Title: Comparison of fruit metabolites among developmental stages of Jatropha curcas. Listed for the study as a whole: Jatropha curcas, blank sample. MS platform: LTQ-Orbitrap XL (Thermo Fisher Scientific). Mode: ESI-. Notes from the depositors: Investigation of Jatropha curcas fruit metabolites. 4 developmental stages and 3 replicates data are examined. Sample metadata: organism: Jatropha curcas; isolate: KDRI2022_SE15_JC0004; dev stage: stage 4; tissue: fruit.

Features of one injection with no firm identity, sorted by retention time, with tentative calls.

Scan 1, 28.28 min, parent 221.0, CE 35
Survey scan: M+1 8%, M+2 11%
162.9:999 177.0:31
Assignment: Composition C8H5Cl2O3-; not identified further. What was isolated is the M+2 isotope of that ion.

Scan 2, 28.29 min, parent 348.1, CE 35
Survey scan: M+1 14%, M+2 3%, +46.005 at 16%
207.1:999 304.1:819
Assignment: Tentatively Ampicillin, CC1(C)SC2C(NC(=O)C(N)c3ccccc3)C(=O)N2C1C(=O)O or a related isomer (C16H19N3O4S, [M-H]-). This scan alone may not settle the call.
Possible structures for C16H19N3O4S [M-H]- (probability): Ampicillin, CC1(C)SC2C(NC(=O)C(N)c3ccccc3)C(=O)N2C1C(=O)O, p=0.68; Penicillin T, CC1(C)SC2C(NC(=O)Cc3ccc(N)cc3)C(=O)N2C1C(=O)O, p=0.03; not listed, p=0.29

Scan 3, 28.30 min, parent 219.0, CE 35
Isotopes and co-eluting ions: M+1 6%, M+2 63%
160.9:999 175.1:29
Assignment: Tentative composition C8H5Cl2O3-. This scan alone may not settle the call.

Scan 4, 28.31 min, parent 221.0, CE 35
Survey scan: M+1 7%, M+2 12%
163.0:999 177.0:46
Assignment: Composition C8H5Cl2O3-; not identified further. What was isolated is the M+2 isotope of that ion.

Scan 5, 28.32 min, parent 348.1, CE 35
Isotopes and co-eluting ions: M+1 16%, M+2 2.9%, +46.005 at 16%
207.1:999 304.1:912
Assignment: Tentative composition C16H18N3O4S-. This scan alone may not settle the call.

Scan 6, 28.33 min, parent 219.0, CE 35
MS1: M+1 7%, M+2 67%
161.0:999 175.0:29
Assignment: Composition C8H5Cl2O3-; not identified further.

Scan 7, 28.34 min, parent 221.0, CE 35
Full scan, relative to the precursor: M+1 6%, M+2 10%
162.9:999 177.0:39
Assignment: Tentative composition C8H5Cl2O3-. What was isolated is the M+2 isotope of that ion.

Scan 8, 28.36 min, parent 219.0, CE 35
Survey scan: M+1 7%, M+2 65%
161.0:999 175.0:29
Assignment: [M-H]- of C8H6Cl2O3; best candidate, uncertain: 2,4-Dichlorophenoxyacetic acid, O=C(O)COc1ccc(Cl)cc1Cl.

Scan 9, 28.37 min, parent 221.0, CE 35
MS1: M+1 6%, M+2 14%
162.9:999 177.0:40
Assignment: Tentative composition C8H5Cl2O3-. What was isolated is the M+2 isotope of that ion.

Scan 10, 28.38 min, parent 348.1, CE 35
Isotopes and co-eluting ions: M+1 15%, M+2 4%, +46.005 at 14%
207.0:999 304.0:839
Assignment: Tentatively Ampicillin, CC1(C)SC2C(NC(=O)C(N)c3ccccc3)C(=O)N2C1C(=O)O or a related isomer (C16H19N3O4S, [M-H]-). This scan alone may not settle the call.
Possible structures for C16H19N3O4S [M-H]- (probability): Ampicillin, CC1(C)SC2C(NC(=O)C(N)c3ccccc3)C(=O)N2C1C(=O)O, p=0.68; Penicillin T, CC1(C)SC2C(NC(=O)Cc3ccc(N)cc3)C(=O)N2C1C(=O)O, p=0.03; not listed, p=0.29

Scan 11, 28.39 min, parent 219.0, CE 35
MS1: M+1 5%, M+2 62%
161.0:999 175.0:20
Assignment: Tentative composition C8H5Cl2O3-.

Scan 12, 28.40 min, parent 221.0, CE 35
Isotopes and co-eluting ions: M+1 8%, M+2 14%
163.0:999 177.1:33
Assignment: Composition C8H5Cl2O3-; not identified further. What was isolated is the M+2 isotope of that ion.

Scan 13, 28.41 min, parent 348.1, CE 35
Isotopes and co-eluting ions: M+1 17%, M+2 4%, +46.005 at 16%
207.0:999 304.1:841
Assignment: Tentatively Ampicillin, CC1(C)SC2C(NC(=O)C(N)c3ccccc3)C(=O)N2C1C(=O)O or a related isomer (C16H19N3O4S, [M-H]-). This scan alone may not settle the call.
Possible structures for C16H19N3O4S [M-H]- (probability): Ampicillin, CC1(C)SC2C(NC(=O)C(N)c3ccccc3)C(=O)N2C1C(=O)O, p=0.68; Penicillin T, CC1(C)SC2C(NC(=O)Cc3ccc(N)cc3)C(=O)N2C1C(=O)O, p=0.03; not listed, p=0.29

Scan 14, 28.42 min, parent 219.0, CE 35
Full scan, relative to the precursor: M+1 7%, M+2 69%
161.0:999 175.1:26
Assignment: Composition C8H5Cl2O3-; not identified further.

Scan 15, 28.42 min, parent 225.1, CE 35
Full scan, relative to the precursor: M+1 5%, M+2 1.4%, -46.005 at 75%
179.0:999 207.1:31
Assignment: Tentative composition C7H13O8-.
